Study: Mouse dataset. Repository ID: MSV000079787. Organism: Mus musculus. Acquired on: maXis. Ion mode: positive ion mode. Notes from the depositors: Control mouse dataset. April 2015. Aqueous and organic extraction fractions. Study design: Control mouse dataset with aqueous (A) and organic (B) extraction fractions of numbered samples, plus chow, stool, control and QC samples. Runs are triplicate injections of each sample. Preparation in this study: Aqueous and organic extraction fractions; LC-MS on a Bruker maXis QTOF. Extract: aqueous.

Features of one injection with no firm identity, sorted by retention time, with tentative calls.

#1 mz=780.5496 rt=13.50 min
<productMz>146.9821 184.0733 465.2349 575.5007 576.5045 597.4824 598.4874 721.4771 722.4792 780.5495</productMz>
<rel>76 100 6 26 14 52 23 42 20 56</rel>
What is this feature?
Neutral losses: C3H9N to 721.4771. Main product ions: 721.4771 C39H71NaO8P+, 465.2349 C23H39NaO6P+, 146.9821 C2H5NaO4P+. Best ion formula, uncertain: C42H80NNaO8P+. Likely class: Glycerophospholipids. (p = 0.62)

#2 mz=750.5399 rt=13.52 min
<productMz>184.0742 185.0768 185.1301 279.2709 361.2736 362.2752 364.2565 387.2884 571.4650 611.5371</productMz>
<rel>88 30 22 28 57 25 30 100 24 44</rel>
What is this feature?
Main product ions: 611.5371 C41H71O3+, 387.2884 C25H39O3+, 361.2736 C23H37O3+, 184.0742 C12H10NO+. Best ion formula, uncertain: C43H77NO7P+. Likely class: Glycerophospholipids. (p = 0.86)

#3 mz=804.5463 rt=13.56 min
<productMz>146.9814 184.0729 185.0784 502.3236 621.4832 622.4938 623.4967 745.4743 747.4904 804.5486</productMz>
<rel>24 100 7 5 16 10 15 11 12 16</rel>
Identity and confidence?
Neutral losses: C3H9N to 745.4743. Peaks explained: 747.4904 C43H72O8P+, 745.4743 C43H70O8P+, 502.3236 C26H49NO6P+, 184.0729 C5H15NO4P+. Likely the lipid PC 38:7 (C46H78NO8P, [M+H]+). (p = 0.89)

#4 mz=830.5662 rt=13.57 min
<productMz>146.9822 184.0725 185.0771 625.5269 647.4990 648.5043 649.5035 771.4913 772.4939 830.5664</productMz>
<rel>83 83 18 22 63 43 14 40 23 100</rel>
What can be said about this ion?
Neutral losses: C3H9N to 771.4913. Peaks explained: 771.4913 C43H73NaO8P+, 146.9822 C2H5NaO4P+. Best ion formula, uncertain: C46H82NNaO8P+. Likely class: Glycerophospholipids. (p = 0.76)

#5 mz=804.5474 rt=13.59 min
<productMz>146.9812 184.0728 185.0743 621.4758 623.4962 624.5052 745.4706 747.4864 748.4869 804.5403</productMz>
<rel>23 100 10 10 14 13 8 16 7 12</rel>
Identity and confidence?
Ion C46H79NO8P+, likely [M+H]+ of C46H78NO8P; structure open. Likely class: Glycerophospholipids. A better scan would help confirm this. (p = 0.76)

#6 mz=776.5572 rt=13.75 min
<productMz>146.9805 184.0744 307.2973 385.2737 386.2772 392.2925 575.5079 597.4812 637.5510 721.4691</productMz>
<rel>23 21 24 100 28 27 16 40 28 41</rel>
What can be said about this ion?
Fragments: 637.5510 C43H73O3+, 385.2737 C25H37O3+, 307.2973 C21H39O+, 184.0744 C12H10NO+. Ion C45H79NO7P+, likely [M+H]+ of C45H78NO7P; structure open. Likely class: Glycerophospholipids. (p = 0.97)

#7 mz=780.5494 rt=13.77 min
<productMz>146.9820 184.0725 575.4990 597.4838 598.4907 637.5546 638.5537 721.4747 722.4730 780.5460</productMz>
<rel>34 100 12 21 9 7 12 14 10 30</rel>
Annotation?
Neutral losses: C3H9N to 721.4747. Peaks explained: 722.4730 C38H70NNaO8P+, 721.4747 C39H71NaO8P+, 146.9820 C2H5NaO4P+. Best ion formula, uncertain: C42H80NNaO8P+. Likely class: Glycerophospholipids. (p = 0.62)

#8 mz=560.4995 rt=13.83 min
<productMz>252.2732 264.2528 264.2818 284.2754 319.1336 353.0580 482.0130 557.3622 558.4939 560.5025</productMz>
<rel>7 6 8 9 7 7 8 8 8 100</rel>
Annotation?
Best ion formula, uncertain: C36H66NO3+. A better scan would help confirm this.

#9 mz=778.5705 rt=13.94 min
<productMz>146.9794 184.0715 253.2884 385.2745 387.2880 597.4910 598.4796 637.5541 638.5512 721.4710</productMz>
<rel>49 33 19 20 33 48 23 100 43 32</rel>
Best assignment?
Neutral losses: C2H8NO4P to 637.5541. Main product ions: 638.5512 C42H72NO3+, 387.2880 C25H39O3+, 253.2884 C18H37+, 184.0715 C5H15NO4P+. Best ion formula, uncertain: C45H81NO7P+. (p = 0.65)

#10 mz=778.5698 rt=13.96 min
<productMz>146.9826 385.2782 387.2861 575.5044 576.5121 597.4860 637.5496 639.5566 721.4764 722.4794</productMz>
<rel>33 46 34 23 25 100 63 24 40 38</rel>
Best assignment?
Neutral losses: C2H8NO4P to 637.5496. Best ion formula, uncertain: C45H81NO7P+. Likely class: Glycerophospholipids. A better scan would help confirm this. (p = 0.87)

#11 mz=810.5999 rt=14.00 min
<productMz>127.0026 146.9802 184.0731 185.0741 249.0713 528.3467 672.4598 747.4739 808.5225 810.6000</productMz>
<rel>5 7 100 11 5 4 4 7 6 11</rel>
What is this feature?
Fragments: 672.4598 C36H67NO8P+, 528.3467 C28H51NO6P+, 249.0713 C6H18O8P+, 184.0731 C5H15NO4P+, 127.0026 C5H3O4+. Likely the lipid PC 38:4 (C46H84NO8P, [M+H]+). (p = 0.76)

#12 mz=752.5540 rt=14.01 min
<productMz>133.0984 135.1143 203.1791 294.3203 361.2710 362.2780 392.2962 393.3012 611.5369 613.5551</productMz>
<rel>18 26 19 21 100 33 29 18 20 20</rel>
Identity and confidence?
Neutral losses: C2H8NO4P to 611.5369. A weak lead: PE O-38:5, C43H78NO7P, [M+H]+. (p = 0.54)

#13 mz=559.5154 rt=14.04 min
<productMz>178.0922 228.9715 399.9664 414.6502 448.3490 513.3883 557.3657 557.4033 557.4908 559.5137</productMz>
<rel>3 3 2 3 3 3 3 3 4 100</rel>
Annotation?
Best ion formula, uncertain: C34H68N2NaO2+. Another ion of the same compound would help confirm this.

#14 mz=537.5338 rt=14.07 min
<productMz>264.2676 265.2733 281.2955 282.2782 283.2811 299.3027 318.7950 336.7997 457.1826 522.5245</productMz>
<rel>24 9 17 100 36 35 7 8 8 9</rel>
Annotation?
Main product ions: 299.3027 C18H39N2O+, 282.2782 C18H36NO+. Ion C34H69N2O2+, likely [M+H]+ of C34H68N2O2; structure open. Likely class: Fatty Acyls. (p = 0.71).
Chance of each structure for C34H68N2O2 [M+H]+: N-[2-(hexadecanoylamino)ethyl]hexadecanamide, CCCCCCCCCCCCCCCC(=O)NCCNC(=O)CCCCCCCCCCCCCCC (0.34); 2-hexyl-N-[2-(2-hexyldecanoylamino)ethyl]decanamide, CCCCCCCCC(CCCCCC)C(=O)NCCNC(=O)C(CCCCCC)CCCCCCCC (0.04); other (0.62)

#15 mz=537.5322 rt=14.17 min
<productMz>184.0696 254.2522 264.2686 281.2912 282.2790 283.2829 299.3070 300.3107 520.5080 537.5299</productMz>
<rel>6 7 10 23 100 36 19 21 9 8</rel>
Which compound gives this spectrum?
[M+H]+ of C34H68N2O2; a weak lead is N-[2-(hexadecanoylamino)ethyl]hexadecanamide, CCCCCCCCCCCCCCCC(=O)NCCNC(=O)CCCCCCCCCCCCCCC or something close to it. Likely class: Fatty Acyls. (p = 0.61).
Chance of each structure for C34H68N2O2 [M+H]+: N-[2-(hexadecanoylamino)ethyl]hexadecanamide, CCCCCCCCCCCCCCCC(=O)NCCNC(=O)CCCCCCCCCCCCCCC (0.61); other (0.39)
